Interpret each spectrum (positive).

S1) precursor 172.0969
msms = [(58.0656, 38), (60.0448, 32), (70.0655, 119, "C4H8N+"), (72.0810, 59, "C4H10N+"), (73.0844, 40), (74.0239, 694, "C2H4NO2+ (C6H10O lost)"), (81.0702, 28), (83.0855, 27), (84.0446, 52, "C4H6NO+ (C4H8O2 lost)"), (84.0809, 239, "C5H10N+ (C3H4O3 lost)"), (95.0492, 28), (98.0599, 60, "C5H8NO+ (C3H6O2 lost)"), (100.0756, 48, "C5H10NO+ (C3H4O2 lost)"), (102.0915, 21), (109.0648, 48, "C7H9O+ (CH5NO2 lost)"), (112.0759, 31), (112.0870, 55), (113.0598, 80, "C6H9O2+ (C2H5NO lost)"), (116.0495, 36), (124.0757, 20), (126.0550, 33), (126.0914, 342, "C7H12NO+ (CH2O2 lost)"), (126.1276, 48), (127.0502, 21), (130.0863, 999, "C6H12NO2+ (C2H2O lost)"), (154.0860, 171, "C8H12NO2+ (H2O lost)"), (172.0964, 410, "precursor")]
Result: Likely formula C8H13NO3 ([M+H]+, ion C8H14NO3+). This scan alone may not settle the call. Retention 44 s.
Structure candidates for C8H13NO3 [M+H]+, most likely first: 8-oxoazocane-2-carboxylic acid, O=C1CCCCCC(C(=O)O)N1: 0.07 | 2-hexenoylglycine, CCCC=CC(=O)C(N)C(=O)O: 0.05 | 1-propanoylproline, CCC(=O)N1CCCC1C(=O)O: 0.03 | not listed: 0.85

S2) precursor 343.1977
msms = [(70.0655, 566, "C4H8N+"), (72.0811, 146, "C4H10N+"), (84.0809, 87, "C5H10N+"), (86.0966, 982, "C5H12N+"), (116.0706, 999, "C5H10NO2+"), (129.1022, 119, "C6H13N2O+"), (141.1027, 48, "C7H13N2O+"), (147.0761, 51, "C5H11N2O3+"), (155.1179, 37), (157.0973, 98, "C7H13N2O2+"), (171.0766, 45, "C7H11N2O3+"), (171.1124, 44, "C8H15N2O2+"), (173.0921, 307, "C7H13N2O3+"), (182.1290, 113, "C9H16N3O+"), (183.1128, 281, "C9H15N2O2+"), (183.1492, 44, "C10H19N2O+"), (187.1081, 55, "C8H15N2O3+"), (195.0763, 61, "C9H11N2O3+"), (196.0606, 179, "C9H10NO4+"), (200.1393, 130, "C9H18N3O2+"), (210.1235, 59, "C10H16N3O2+"), (211.1078, 144, "C10H15N2O3+"), (212.1028, 35), (213.0872, 100, "C9H13N2O4+"), (228.1344, 418, "C10H18N3O3+"), (230.1137, 284, "C9H16N3O4+"), (244.1292, 87, "C10H18N3O4+ (C5H9NO lost)"), (343.2010, 88, "precursor")]
Result: Tentatively Leu-Asn-Pro, CC(C)CC(N)C(=O)NC(CC(N)=O)C(=O)N1CCCC1C(=O)O or a related isomer (C15H26N4O5, [M+H]+). Class: Polypeptides. Retention 38 s.
Structure candidates for C15H26N4O5 [M+H]+, most likely first: Leu-Asn-Pro, CC(C)CC(N)C(=O)NC(CC(N)=O)C(=O)N1CCCC1C(=O)O: 0.50 | Ile-Asn-Pro, CCC(C)C(N)C(=O)NC(CC(N)=O)C(=O)N1CCCC1C(=O)O: 0.08 | not listed: 0.42

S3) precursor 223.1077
msms = [(93.0699, 28), (99.0442, 32), (107.0854, 33), (110.0715, 26), (119.0855, 30), (120.0808, 999, "C8H10N+"), (121.0648, 22), (121.1014, 21), (123.0802, 27), (131.0494, 26), (131.0855, 21), (135.0803, 44, "C9H11O+ (C2H4N2O2 lost)"), (145.1012, 24), (147.0807, 22), (149.0597, 30), (149.0963, 25), (159.1170, 30), (163.0750, 35), (163.1118, 40), (165.0910, 29), (166.0863, 499, "C9H12NO2+ (C2H3NO lost)"), (177.1026, 148, "C10H13N2O+ (CH2O2 lost)"), (177.1257, 23), (179.0337, 28), (205.0847, 22), (205.1214, 34)]
Result: Tentatively Glycyl-phenylalanine, NCC(=O)NC(Cc1ccccc1)C(=O)O or a related isomer (C11H14N2O3, [M+H]+). Class: Carboxylic acids and derivatives. Retention 59 s.
Structure candidates for C11H14N2O3 [M+H]+, most likely first: Glycyl-phenylalanine, NCC(=O)NC(Cc1ccccc1)C(=O)O: 0.38 | not listed: 0.62

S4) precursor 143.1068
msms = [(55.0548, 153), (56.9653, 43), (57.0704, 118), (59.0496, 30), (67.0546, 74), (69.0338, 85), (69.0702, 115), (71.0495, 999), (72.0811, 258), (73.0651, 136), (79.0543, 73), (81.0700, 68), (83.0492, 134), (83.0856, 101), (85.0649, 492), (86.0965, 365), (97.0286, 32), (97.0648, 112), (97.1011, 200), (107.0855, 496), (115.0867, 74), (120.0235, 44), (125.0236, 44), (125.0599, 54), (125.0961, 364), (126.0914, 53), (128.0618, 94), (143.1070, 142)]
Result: Losses from the precursor: H2O to 125.0961, 2 H2O to 107.0855, CH2O2 to 97.1011, C2H6O to 97.0648. Small ions: 125.0961 C8H13O+, 115.0867 C5H11N2O+, 97.1011 C7H13+, 97.0648 C6H9O+, 86.0965 C5H12N+, 85.0649 C5H9O+, 83.0856 C6H11+, 83.0492 C5H7O+, 81.0700 C6H9+, 73.0651 C4H9O+, 72.0811 C4H10N+, 71.0495 C4H7O+, 69.0702 C5H9+, 69.0338 C4H5O+, 67.0546 C5H7+, 57.0704 C4H9+. Possible markers: 86.0965 (leucine or isoleucine immonium). Retention 50 s.

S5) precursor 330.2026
msms = [(58.0656, 28), (70.0655, 999, "C4H8N+"), (72.0811, 36), (74.0602, 88, "C3H8NO+"), (84.0444, 39), (84.0808, 31), (86.0965, 658, "C5H12N+"), (104.1068, 78, "C5H14NO+"), (116.0706, 599, "C5H10NO2+"), (122.0599, 46, "C7H8NO+"), (126.0551, 35), (132.1018, 51, "C6H14NO2+"), (142.1227, 105, "C8H16NO+"), (152.1068, 47, "C9H14NO+"), (169.1336, 45, "C9H17N2O+"), (171.0764, 31), (183.1491, 139, "C10H19N2O+"), (187.1439, 132, "C9H19N2O2+"), (197.1284, 36), (199.1080, 65, "C9H15N2O3+"), (209.0443, 78), (211.1440, 104, "C11H19N2O2+"), (215.1393, 106, "C10H19N2O3+"), (217.1183, 894, "C9H17N2O4+"), (243.1336, 36), (312.1442, 28), (312.1905, 34), (330.2023, 145, "precursor")]
Result: Tentatively Ile-Pro-Thr, CCC(C)C(N)C(=O)N1CCCC1C(=O)NC(C(=O)O)C(C)O or a related isomer (C15H27N3O5, [M+H]+). Class: Carboxylic acids and derivatives. Retention 54 s.
Structure candidates for C15H27N3O5 [M+H]+, most likely first: Ile-Pro-Thr, CCC(C)C(N)C(=O)N1CCCC1C(=O)NC(C(=O)O)C(C)O: 0.58 | Leu-Pro-Thr, CC(C)CC(N)C(=O)N1CCCC1C(=O)NC(C(=O)O)C(C)O: 0.12 | not listed: 0.30

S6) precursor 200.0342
msms = [(70.0655, 19), (72.0810, 25), (82.0652, 17), (84.0809, 57), (86.0965, 27), (116.0495, 124, "C8H6N+ (C3O3 lost)"), (126.0914, 42), (129.1021, 51), (144.0443, 69, "C9H6NO+ (C2O2 lost)"), (146.0237, 27), (154.0861, 167), (155.1180, 14), (172.0393, 691, "C10H6NO2+ (CO lost)"), (200.0342, 999, "precursor")]
Result: Ion formula probably C11H6NO3+. Retention 57 s.
Structure candidates, most likely first: 2-(2,5-dioxopyrrol-1-yl)benzoic acid, O=C(O)c1ccccc1N1C(=O)C=CC1=O as [M+H-H2O]+: 0.28 | furo[3,2-g]quinoline-4,9-dione, O=C1c2cccnc2C(=O)c2occc21 as [M+H]+: 0.04 | not listed: 0.68

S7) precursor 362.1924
msms = [(72.0811, 81, "C4H10N+"), (74.0603, 277, "C3H8NO+"), (84.0444, 146, "C4H6NO+"), (84.0810, 61, "C5H10N+"), (86.0965, 999, "C5H12N+"), (101.0710, 94, "C4H9N2O+"), (102.0550, 183, "C4H8NO2+"), (116.0704, 81, "C5H10NO2+"), (120.0655, 179, "C4H10NO3+"), (132.1021, 195, "C6H14NO2+"), (140.0706, 165, "C7H10NO2+"), (142.1226, 120, "C8H16NO+"), (144.0653, 147, "C6H10NO3+"), (148.0606, 151, "C5H10NO4+"), (155.1179, 75, "C8H15N2O+"), (158.1178, 144, "C8H16NO2+"), (162.0761, 273, "C6H12NO4+"), (173.1285, 358, "C8H17N2O2+"), (185.0924, 102, "C8H13N2O3+"), (187.1440, 197, "C9H19N2O2+"), (197.1285, 112, "C10H17N2O2+"), (203.1023, 191, "C8H15N2O4+"), (215.1391, 369, "C10H19N2O3+"), (219.1163, 106), (231.0977, 183, "C9H15N2O5+"), (243.1340, 66, "C11H19N2O4+"), (249.1079, 180, "C9H17N2O6+"), (344.1934, 104)]
Result: Tentatively Thr-Ile-Glu, CCC(C)C(NC(=O)C(N)C(C)O)C(=O)NC(CCC(=O)O)C(=O)O or a related isomer (C15H27N3O7, [M+H]+). Retention 56 s.

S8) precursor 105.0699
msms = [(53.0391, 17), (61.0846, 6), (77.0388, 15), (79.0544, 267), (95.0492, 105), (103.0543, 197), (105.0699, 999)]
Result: The ion is C8H9+. Retention 40 s.

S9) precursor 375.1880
msms = [(72.0811, 433, "C4H10N+"), (84.0445, 345, "C4H6NO+"), (84.0809, 386, "C5H10N+"), (86.0965, 999, "C5H12N+"), (87.0554, 139, "C3H7N2O+"), (88.0393, 243, "C3H6NO2+"), (101.0711, 80, "C4H9N2O+"), (102.0550, 325, "C4H8NO2+"), (129.1023, 694, "C6H13N2O+"), (130.0500, 80, "C5H8NO3+"), (132.1020, 261, "C6H14NO2+"), (133.0608, 474, "C4H9N2O3+"), (141.1021, 110, "C7H13N2O+"), (144.0656, 150, "C6H10NO3+"), (147.0765, 443, "C5H11N2O3+"), (161.0918, 85, "C6H13N2O3+"), (162.0761, 82, "C6H12NO4+"), (181.0607, 167, "C8H9N2O3+"), (183.1124, 137, "C9H15N2O2+"), (186.1237, 247, "C8H16N3O2+"), (197.1283, 89, "C10H17N2O2+"), (199.0718, 100, "C8H11N2O4+"), (201.1234, 254, "C9H17N2O3+"), (209.0559, 125), (226.0828, 200, "C9H12N3O4+"), (227.0658, 136, "C9H11N2O5+"), (244.0927, 264, "C9H14N3O5+"), (294.1454, 143, "C14H20N3O4+ (CH7NO3 lost)")]
Result: Tentatively Leu-Asp-Gln, CC(C)CC(N)C(=O)NC(CC(=O)O)C(=O)NC(CCC(N)=O)C(=O)O or a related isomer (C15H26N4O7, [M+H]+). Retention 42 s.

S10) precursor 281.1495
msms = [(72.0811, 171, "C4H10N+"), (91.0543, 49, "C7H7+"), (119.0492, 58, "C8H7O+"), (120.0808, 269, "C8H10N+"), (121.0649, 26), (121.0841, 29), (136.0757, 999, "C8H10NO+"), (182.0812, 20), (215.1392, 26), (235.1156, 60), (235.1438, 22), (263.1108, 31), (281.1497, 55, "precursor")]
Result: Tentatively Val-Tyr, CC(C)C(N)C(=O)NC(Cc1ccc(O)cc1)C(=O)O or a related isomer (C14H20N2O4, [M+H]+). Class: Carboxylic acids and derivatives. Retention 35 s.
Structure candidates for C14H20N2O4 [M+H]+, most likely first: Val-Tyr, CC(C)C(N)C(=O)NC(Cc1ccc(O)cc1)C(=O)O: 0.21 | Tyrosyl-Valine, CC(C)C(NC(=O)C(N)Cc1ccc(O)cc1)C(=O)O: 0.05 | not listed: 0.74

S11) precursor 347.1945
msms = [(56.0501, 115, "C3H6N+"), (60.0448, 240, "C2H6NO+"), (72.0812, 185, "C4H10N+"), (74.0603, 999, "C3H8NO+"), (84.0445, 224, "C4H6NO+"), (84.0810, 135, "C5H10N+"), (86.0966, 727, "C5H12N+"), (87.0554, 222, "C3H7N2O+"), (102.0550, 126, "C4H8NO2+"), (105.0658, 199, "C3H9N2O2+"), (116.0707, 120, "C5H10NO2+"), (129.0657, 381, "C5H9N2O2+"), (132.1019, 297, "C6H14NO2+"), (143.0819, 146, "C6H11N2O2+"), (147.0765, 328, "C5H11N2O3+"), (171.0764, 386, "C7H11N2O3+"), (173.1286, 249, "C8H17N2O2+"), (181.0609, 132, "C8H9N2O3+"), (186.1122, 497, "C9H16NO3+"), (188.1030, 247), (198.0877, 129, "C10H14O4+•"), (199.0717, 156, "C8H11N2O4+"), (216.0981, 740), (284.1606, 255), (293.1503, 228), (311.1605, 196), (329.1805, 230), (330.1658, 125)]
Result: Ion formula probably C17H28N2NaO4+. This ion alone may not settle the call. Retention 44 s.

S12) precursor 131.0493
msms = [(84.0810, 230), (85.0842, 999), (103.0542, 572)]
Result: Losses from the precursor: CO to 103.0542. Small ions: 103.0542 C8H7+, 84.0810 C5H10N+. Possible markers: 84.0810 (lysine or pipecolate immonium). Retention 34 s.

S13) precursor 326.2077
msms = [(70.0655, 999, "C4H8N+"), (86.0965, 245, "C5H12N+"), (98.0600, 77, "C5H8NO+"), (110.0714, 50, "C5H8N3+"), (116.0706, 229, "C5H10NO2+"), (120.0809, 26), (126.0549, 47, "C6H8NO2+"), (183.1492, 317, "C10H19N2O+"), (193.1060, 34), (194.1039, 23), (211.1442, 305, "C11H19N2O2+"), (213.1234, 915, "C10H17N2O3+"), (326.2065, 70, "precursor")]
Result: Tentatively Ile-Pro-Pro, CCC(C)C(N)C(=O)N1CCCC1C(=O)N1CCCC1C(=O)O or a related isomer (C16H27N3O4, [M+H]+). Class: Polypeptides. Retention 44 s.
Structure candidates for C16H27N3O4 [M+H]+, most likely first: Ile-Pro-Pro, CCC(C)C(N)C(=O)N1CCCC1C(=O)N1CCCC1C(=O)O: 0.57 | Leu-Pro-Pro, CC(C)CC(N)C(=O)N1CCCC1C(=O)N1CCCC1C(=O)O: 0.13 | not listed: 0.30

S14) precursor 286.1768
msms = [(70.0655, 390, "C4H8N+"), (72.0811, 58, "C4H10N+"), (85.0284, 36), (86.0966, 326, "C5H12N+"), (116.0706, 282, "C5H10NO2+"), (125.0594, 31), (127.0503, 23), (143.1181, 20), (144.0656, 23), (173.0922, 999, "C7H13N2O3+"), (183.1492, 46, "C10H19N2O+"), (187.1078, 33), (211.1443, 28), (286.1757, 90, "precursor")]
Result: Tentatively Ile-Pro-Gly, CCC(C)C(N)C(=O)N1CCCC1C(=O)NCC(=O)O or a related isomer (C13H23N3O4, [M+H]+). Class: Carboxylic acids and derivatives. Retention 45 s.
Structure candidates for C13H23N3O4 [M+H]+, most likely first: Leu-Pro-Gly, CC(C)CC(N)C(=O)N1CCCC1C(=O)NCC(=O)O: 0.30 | Ile-Pro-Gly, CCC(C)C(N)C(=O)N1CCCC1C(=O)NCC(=O)O: 0.10 | not listed: 0.60

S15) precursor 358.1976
msms = [(58.0656, 84, "C3H8N+"), (69.0702, 37), (70.0655, 456, "C4H8N+"), (72.0811, 30), (84.0445, 54, "C4H6NO+"), (84.0810, 46, "C5H10N+"), (86.0965, 999, "C5H12N+"), (87.0998, 35), (102.0548, 82, "C4H8NO2+"), (116.0706, 690, "C5H10NO2+"), (129.1021, 97, "C6H13N2O+"), (130.1057, 44), (131.1179, 37), (132.1020, 32), (136.0393, 29), (144.1019, 26), (169.1336, 81, "C9H17N2O+"), (187.1077, 51, "C8H15N2O3+"), (197.1278, 43, "C10H17N2O2+"), (211.1434, 25), (215.1390, 321, "C10H19N2O3+"), (227.1027, 91, "C10H15N2O4+"), (243.1335, 188, "C11H19N2O4+"), (243.1538, 29), (245.1130, 200, "C10H17N2O5+"), (255.1167, 30), (286.1754, 66, "C13H24N3O4+ (C3H4O2 lost)"), (358.1950, 111, "precursor")]
Result: Tentatively Ile-Glu-Pro, CCC(C)C(N)C(=O)NC(CCC(=O)O)C(=O)N1CCCC1C(=O)O or a related isomer (C16H27N3O6, [M+H]+). Class: Carboxylic acids and derivatives. Retention 56 s.
Structure candidates for C16H27N3O6 [M+H]+, most likely first: Ile-Glu-Pro, CCC(C)C(N)C(=O)NC(CCC(=O)O)C(=O)N1CCCC1C(=O)O: 0.26 | Leu-Glu-Pro, CC(C)CC(N)C(=O)NC(CCC(=O)O)C(=O)N1CCCC1C(=O)O: 0.08 | not listed: 0.66

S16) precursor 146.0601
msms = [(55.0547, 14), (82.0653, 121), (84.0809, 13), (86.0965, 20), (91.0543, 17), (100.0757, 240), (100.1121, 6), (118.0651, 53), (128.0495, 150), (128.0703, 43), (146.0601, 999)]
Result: The ion is C9H8NO+. Retention 41 s.

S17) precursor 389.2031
msms = [(72.0810, 153, "C4H10N+"), (83.0604, 65, "C4H7N2+"), (84.0445, 227, "C4H6NO+"), (84.0810, 294, "C5H10N+"), (86.0965, 999, "C5H12N+"), (87.0554, 84, "C3H7N2O+"), (102.0550, 254, "C4H8NO2+"), (129.0656, 163, "C5H9N2O2+"), (129.1022, 229, "C6H13N2O+"), (130.0502, 64, "C5H8NO3+"), (131.1181, 121, "C6H15N2O+"), (132.1020, 123, "C6H14NO2+"), (144.0657, 104, "C6H10NO3+"), (144.1021, 149, "C7H14NO2+"), (147.0764, 458, "C5H11N2O3+"), (158.1180, 70, "C8H16NO2+"), (161.1285, 99, "C7H17N2O2+"), (162.0760, 116, "C6H12NO4+"), (182.1288, 119, "C9H16N3O+"), (183.1132, 153, "C9H15N2O2+"), (197.1282, 115, "C10H17N2O2+"), (201.1228, 110, "C9H17N2O3+"), (212.1034, 70, "C9H14N3O3+"), (215.1395, 115, "C10H19N2O3+"), (225.1233, 66, "C11H17N2O3+"), (240.0980, 91, "C10H14N3O4+"), (242.1496, 92, "C11H20N3O3+"), (258.1082, 78, "C10H16N3O5+")]
Result: Tentatively Leu-Glu-Gln, CC(C)CC(N)C(=O)NC(CCC(=O)O)C(=O)NC(CCC(N)=O)C(=O)O or a related isomer (C16H28N4O7, [M+H]+). Retention 48 s.

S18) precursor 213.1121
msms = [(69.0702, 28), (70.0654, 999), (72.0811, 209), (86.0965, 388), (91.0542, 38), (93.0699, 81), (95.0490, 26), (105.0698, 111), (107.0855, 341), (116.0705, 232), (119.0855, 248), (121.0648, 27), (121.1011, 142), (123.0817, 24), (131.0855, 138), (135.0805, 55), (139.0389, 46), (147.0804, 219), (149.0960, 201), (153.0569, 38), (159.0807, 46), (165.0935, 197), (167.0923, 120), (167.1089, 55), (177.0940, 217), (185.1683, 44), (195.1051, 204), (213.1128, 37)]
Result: Losses from the precursor: CH2O2 + H2O to 149.0960. Small ions: 149.0960 C10H13O+, 135.0805 C9H11O+, 119.0855 C9H11+, 107.0855 C8H11+, 105.0698 C8H9+, 93.0699 C7H9+, 72.0811 C4H10N+, 70.0654 C4H8N+. Possible markers: 70.0654 (proline immonium). Retention 59 s.

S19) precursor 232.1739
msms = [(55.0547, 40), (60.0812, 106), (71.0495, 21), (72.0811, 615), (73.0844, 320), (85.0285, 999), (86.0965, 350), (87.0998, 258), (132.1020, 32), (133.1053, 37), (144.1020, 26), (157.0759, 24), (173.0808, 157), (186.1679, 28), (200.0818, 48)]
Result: Tentatively H-Ile-Val-OH, CCC(C)C(N)C(=O)NC(C(=O)O)C(C)C or a related isomer (C11H22N2O3, [M+H]+). Class: Carboxylic acids and derivatives. The selected precursor is its M+1 isotope peak. Retention 48 s.

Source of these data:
Source given for the study: environmental samples
MS platform: Q Exactive
Method: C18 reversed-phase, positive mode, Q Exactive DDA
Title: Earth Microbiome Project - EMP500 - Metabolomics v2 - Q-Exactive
